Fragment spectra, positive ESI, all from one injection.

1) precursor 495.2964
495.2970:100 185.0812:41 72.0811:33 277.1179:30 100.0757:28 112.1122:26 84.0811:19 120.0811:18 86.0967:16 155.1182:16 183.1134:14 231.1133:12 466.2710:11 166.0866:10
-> Likely formula C28H38N4O4 ([M+H]+, ion C28H39N4O4+). RT = 2.4 min.
Peak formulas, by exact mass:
72.0811 C4H10N+
84.0811 C5H10N+
86.0967 C5H12N+
100.0757 C5H10NO+
112.1122 C7H14N+
120.0811 C8H10N+
155.1182 C8H15N2O+
166.0866 C9H12NO2+
183.1134 C9H15N2O2+
185.0812 C9H13O4+
231.1133 C13H15N2O2+
277.1179 C14H17N2O4+
466.2710 C27H36N3O4+ (loss of CH3N)
495.2970 C28H39N4O4+ (precursor)
Structure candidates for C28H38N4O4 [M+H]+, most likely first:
0.17 O=C1CC2NCCCNCCCCN(CCCN1)C(=O)CCc1ccc(O)c(c1)Oc1ccc2cc1 (in silico)
0.83 something else

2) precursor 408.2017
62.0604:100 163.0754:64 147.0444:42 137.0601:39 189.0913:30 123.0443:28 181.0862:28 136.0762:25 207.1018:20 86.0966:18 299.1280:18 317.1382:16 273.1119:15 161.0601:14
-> Likely formula C21H29NO7 ([M+H]+, ion C21H30NO7+). RT = 2.4 min.
Peak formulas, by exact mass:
62.0604 C2H8NO+
86.0966 C5H12N+
123.0443 C7H7O2+
136.0762 C8H10NO+
137.0601 C8H9O2+
147.0444 C9H7O2+
161.0601 C10H9O2+
163.0754 C10H11O2+
181.0862 C10H13O3+
189.0913 C12H13O2+
207.1018 C12H15O3+
273.1119 C16H17O4+
299.1280 C18H19O4+
317.1382 C18H21O5+ (loss of C3H9NO2)

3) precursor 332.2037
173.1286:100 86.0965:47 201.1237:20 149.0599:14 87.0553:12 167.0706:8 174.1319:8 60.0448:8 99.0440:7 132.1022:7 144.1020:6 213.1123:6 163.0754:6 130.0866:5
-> Low-mass fragments fit 132.1022 C6H14NO2+, 99.0440 C5H7O2+, 87.0553 C3H7N2O+, 86.0965 C5H12N+, 60.0448 C2H6NO+. RT = 2.6 min

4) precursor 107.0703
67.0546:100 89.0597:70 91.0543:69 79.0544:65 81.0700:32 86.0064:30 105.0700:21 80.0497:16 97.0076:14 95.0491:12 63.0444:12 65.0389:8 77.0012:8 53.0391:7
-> Likely formula C4H10O3 ([M+H]+, ion C4H11O3+). Some main peaks are unassigned, so the spectrum may be mixed. RT = 2.9 min

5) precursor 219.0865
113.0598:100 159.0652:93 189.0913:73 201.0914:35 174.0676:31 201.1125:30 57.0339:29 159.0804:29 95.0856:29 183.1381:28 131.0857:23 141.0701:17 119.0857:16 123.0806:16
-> [M+H]+ of C9H14O6; best candidate, uncertain: triacetin, CC(=O)OCC(COC(C)=O)OC(C)=O. RT = 2.9 min

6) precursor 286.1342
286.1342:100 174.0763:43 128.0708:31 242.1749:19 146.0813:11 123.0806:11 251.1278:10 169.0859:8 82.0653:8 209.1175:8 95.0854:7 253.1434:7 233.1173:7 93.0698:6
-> Low-mass fragments fit 95.0854 C7H11+, 93.0698 C7H9+, 82.0653 C5H8N+. RT = 3.0 min

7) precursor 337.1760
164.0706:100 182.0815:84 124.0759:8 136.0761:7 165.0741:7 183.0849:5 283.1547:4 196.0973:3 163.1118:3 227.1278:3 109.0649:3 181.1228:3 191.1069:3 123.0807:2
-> Tentative composition C17H25N2O5+. This scan alone may not settle the call. RT = 3.1 min.
Peak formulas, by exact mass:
124.0759 C7H10NO+
136.0761 C8H10NO+
164.0706 C9H10NO2+
182.0815 C9H12NO3+
283.1547 C15H23O5+ (loss of C2H2N2)

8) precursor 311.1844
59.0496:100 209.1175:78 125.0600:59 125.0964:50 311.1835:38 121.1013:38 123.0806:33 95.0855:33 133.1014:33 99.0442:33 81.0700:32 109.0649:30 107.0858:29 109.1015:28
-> Tentative formulas, best first: C17H27O5+ (score 0.88, explains 100%). Under C17H27O5+: fragment formulas: 209.1175 C12H17O3+, 133.1014 C10H13+, 125.0964 C8H13O+, 125.0600 C7H9O2+, 123.0806 C8H11O+, 121.1013 C9H13+, 109.1015 C8H13+, 109.0649 C7H9O+, 107.0858 C8H11+, 99.0442 C5H7O2+, 95.0855 C7H11+, 81.0700 C6H9+, 59.0496 C3H7O+. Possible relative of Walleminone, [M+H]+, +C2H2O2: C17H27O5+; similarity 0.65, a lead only. RT = 3.1 min

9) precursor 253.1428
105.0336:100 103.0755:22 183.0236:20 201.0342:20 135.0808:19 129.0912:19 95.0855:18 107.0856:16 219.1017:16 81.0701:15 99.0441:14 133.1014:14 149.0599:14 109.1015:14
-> Tentative composition C14H21O4+. This spectrum alone may not be enough to confirm it. RT = 3.2 min.
Peak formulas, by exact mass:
81.0701 C6H9+
95.0855 C7H11+
99.0441 C5H7O2+
103.0755 C5H11O2+
105.0336 C7H5O+
107.0856 C8H11+
109.1015 C8H13+
129.0912 C7H13O2+
133.1014 C10H13+
135.0808 C9H11O+
149.0599 C9H9O2+
219.1017 C13H15O3+ (loss of CH6O)

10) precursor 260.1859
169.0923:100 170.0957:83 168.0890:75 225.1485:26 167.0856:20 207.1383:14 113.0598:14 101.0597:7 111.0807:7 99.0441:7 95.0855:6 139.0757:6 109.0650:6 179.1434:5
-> Tentative composition C13H26NO4+. Some main peaks are unassigned, so the spectrum may be mixed. RT = 3.4 min

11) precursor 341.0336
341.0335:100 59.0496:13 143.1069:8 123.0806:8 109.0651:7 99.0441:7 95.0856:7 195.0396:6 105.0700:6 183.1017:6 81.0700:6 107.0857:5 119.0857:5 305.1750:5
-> Low-mass fragments fit 123.0806 C8H11O+, 119.0857 C9H11+, 109.0651 C7H9O+, 107.0857 C8H11+, 105.0700 C8H9+, 99.0441 C5H7O2+, 95.0856 C7H11+, 81.0700 C6H9+, 59.0496 C3H7O+. Tentative formulas, best first: C14H15O6P2+ (score 0.10, explains 90%). RT = 3.4 min

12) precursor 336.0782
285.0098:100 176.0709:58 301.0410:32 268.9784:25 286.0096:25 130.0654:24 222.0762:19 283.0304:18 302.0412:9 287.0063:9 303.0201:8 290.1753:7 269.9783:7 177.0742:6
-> Mass differences fit H2O + NH3 to 301.0410. Low-mass fragments fit 130.0654 C9H8N+. RT = 3.5 min

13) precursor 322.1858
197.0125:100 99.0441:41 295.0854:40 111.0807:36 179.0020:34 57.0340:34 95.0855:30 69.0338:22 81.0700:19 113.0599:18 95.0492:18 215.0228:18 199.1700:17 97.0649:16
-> Likely formula C14H24O7 ([M+NH4]+, ion C14H28NO7+). This scan alone may not settle the call. RT = 3.8 min.
Peak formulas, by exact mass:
57.0340 C3H5O+
69.0338 C4H5O+
81.0700 C6H9+
95.0492 C6H7O+
95.0855 C7H11+
97.0649 C6H9O+
99.0441 C5H7O2+
111.0807 C7H11O+
113.0599 C6H9O2+
199.1700 C12H23O2+

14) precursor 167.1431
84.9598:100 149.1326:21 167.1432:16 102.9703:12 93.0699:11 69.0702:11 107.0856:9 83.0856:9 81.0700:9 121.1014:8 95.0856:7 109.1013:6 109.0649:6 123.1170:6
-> Ion formula C11H19O+; adduct and structure open. Some main peaks are unassigned, so the spectrum may be mixed. RT = 3.9 min

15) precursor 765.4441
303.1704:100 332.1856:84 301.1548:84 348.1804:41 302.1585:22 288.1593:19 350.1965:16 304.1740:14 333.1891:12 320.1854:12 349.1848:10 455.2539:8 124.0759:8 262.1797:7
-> Low-mass fragments fit 124.0759 C7H10NO+. RT = 4.2 min

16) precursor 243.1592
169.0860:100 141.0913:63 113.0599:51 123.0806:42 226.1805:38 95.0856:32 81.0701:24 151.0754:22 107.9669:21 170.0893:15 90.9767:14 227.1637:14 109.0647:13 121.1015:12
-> Low-mass fragments fit 141.0913 C8H13O2+, 123.0806 C8H11O+, 121.1015 C9H13+, 113.0599 C6H9O2+, 109.0647 C7H9O+, 95.0856 C7H11+, 81.0701 C6H9+. RT = 4.6 min

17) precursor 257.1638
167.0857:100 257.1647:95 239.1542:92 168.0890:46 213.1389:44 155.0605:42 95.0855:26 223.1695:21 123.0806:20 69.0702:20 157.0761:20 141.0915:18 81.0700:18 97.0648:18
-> Likely formula C16H20N2O ([M+H]+, ion C16H21N2O+). RT = 4.6 min.
Peak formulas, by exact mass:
69.0702 C5H9+
81.0700 C6H9+
95.0855 C7H11+
97.0648 C6H9O+
123.0806 C8H11O+
155.0605 C10H7N2+
157.0761 C10H9N2+
167.0857 C13H11+ (loss of C3H10N2O)
213.1389 C14H17N2+ (loss of C2H4O)
239.1542 C16H19N2+ (loss of H2O)
257.1647 C16H21N2O+ (precursor)

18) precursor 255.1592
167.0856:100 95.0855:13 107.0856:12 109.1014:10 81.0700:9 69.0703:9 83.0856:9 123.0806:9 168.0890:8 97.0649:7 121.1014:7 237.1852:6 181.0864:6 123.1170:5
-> Likely formula C14H22O4 ([M+H]+, ion C14H23O4+). RT = 4.7 min.
Peak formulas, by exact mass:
69.0703 C5H9+
81.0700 C6H9+
83.0856 C6H11+
95.0855 C7H11+
97.0649 C6H9O+
107.0856 C8H11+
109.1014 C8H13+
121.1014 C9H13+
123.0806 C8H11O+
123.1170 C9H15+
167.0856 C13H11+ (loss of CH12O4)
181.0864 C10H13O3+ (loss of C4H10O)

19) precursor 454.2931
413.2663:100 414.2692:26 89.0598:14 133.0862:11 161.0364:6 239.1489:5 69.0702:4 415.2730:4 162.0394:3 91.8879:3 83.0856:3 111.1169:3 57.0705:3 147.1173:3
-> Tentative composition C26H41NNaO4+. Another ion of the same compound would help confirm this. RT = 4.7 min.
Peak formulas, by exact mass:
413.2663 C24H38NaO4+ (loss of C2H3N)

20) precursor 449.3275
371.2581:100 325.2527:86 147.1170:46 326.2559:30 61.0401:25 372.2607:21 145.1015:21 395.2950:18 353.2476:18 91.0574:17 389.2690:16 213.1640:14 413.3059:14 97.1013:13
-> Tentative composition C27H45O5+. RT = 4.7 min.
Peak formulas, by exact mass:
97.1013 C7H13+
145.1015 C11H13+
147.1170 C11H15+
213.1640 C16H21+
353.2476 C24H33O2+ (loss of C3H12O3)
371.2581 C24H35O3+ (loss of C3H10O2)
389.2690 C24H37O4+ (loss of C3H8O)
395.2950 C27H39O2+ (loss of 3 H2O)
413.3059 C27H41O3+ (loss of 2 H2O)

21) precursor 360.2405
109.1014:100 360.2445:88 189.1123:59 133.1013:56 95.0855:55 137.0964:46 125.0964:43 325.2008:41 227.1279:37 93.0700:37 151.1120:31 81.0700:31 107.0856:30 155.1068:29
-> Low-mass fragments fit 155.1068 C9H15O2+, 151.1120 C10H15O+, 137.0964 C9H13O+, 133.1013 C10H13+, 125.0964 C8H13O+, 109.1014 C8H13+, 107.0856 C8H11+, 95.0855 C7H11+, 93.0700 C7H9+, 81.0700 C6H9+. RT = 5.0 min

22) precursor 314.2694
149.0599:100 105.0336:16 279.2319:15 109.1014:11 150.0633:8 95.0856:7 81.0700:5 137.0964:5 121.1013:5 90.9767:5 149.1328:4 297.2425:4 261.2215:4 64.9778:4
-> Likely formula C18H32O3 ([M+NH4]+, ion C18H36NO3+). RT = 5.4 min

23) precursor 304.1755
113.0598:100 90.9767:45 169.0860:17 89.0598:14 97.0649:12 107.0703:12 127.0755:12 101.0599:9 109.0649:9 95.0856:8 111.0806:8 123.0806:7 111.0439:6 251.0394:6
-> Tentative composition C14H26NO6+. RT = 6.7 min.
Peak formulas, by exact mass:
89.0598 C4H9O2+
95.0856 C7H11+
97.0649 C6H9O+
101.0599 C5H9O2+
107.0703 C4H11O3+
109.0649 C7H9O+
111.0439 C6H7O2+
111.0806 C7H11O+
113.0598 C6H9O2+
123.0806 C8H11O+
127.0755 C7H11O2+
169.0860 C9H13O3+

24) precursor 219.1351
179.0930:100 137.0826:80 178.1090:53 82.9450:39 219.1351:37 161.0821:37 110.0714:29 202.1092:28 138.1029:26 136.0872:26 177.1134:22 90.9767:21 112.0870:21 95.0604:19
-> Ion formula C10H15N6+; adduct and structure open. RT = 7.6 min.
Peak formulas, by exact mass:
95.0604 C5H7N2+
110.0714 C5H8N3+
112.0870 C5H10N3+
136.0872 C7H10N3+ (loss of C3H5N3)
137.0826 C6H9N4+ (loss of C4H6N2)
138.1029 C7H12N3+ (loss of C3H3N3)
161.0821 C8H9N4+ (loss of C2H6N2)
178.1090 C8H12N5+ (loss of C2H3N)
202.1092 C10H12N5+ (loss of NH3)
219.1351 C10H15N6+ (precursor)

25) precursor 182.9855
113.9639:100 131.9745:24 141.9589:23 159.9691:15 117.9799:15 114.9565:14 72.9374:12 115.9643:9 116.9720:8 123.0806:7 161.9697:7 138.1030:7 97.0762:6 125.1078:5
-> Likely inorganic or metal-containing ion. RT = 7.9 min

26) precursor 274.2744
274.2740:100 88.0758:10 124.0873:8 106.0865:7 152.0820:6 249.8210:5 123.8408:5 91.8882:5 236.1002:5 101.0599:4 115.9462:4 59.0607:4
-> Ion formula C16H36NO2+; adduct and structure open. RT = 8.3 min

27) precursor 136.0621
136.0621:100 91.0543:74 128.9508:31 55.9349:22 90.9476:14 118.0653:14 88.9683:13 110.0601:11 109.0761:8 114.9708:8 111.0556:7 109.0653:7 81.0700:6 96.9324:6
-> Tentative composition C5H6N5+. RT = 9.3 min

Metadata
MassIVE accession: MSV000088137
